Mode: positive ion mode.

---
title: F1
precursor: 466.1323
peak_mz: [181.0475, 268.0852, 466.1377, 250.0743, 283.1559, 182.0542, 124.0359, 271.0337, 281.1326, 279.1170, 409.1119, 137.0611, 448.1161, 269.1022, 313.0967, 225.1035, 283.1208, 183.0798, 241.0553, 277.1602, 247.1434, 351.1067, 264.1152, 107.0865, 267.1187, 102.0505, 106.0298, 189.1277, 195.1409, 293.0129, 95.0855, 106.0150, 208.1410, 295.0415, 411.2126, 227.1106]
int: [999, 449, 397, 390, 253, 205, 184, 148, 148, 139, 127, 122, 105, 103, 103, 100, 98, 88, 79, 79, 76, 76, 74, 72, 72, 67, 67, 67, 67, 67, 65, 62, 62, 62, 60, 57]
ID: Best ion formula, uncertain: C21H24NO11+. A better scan would help confirm this. tR 131 s.
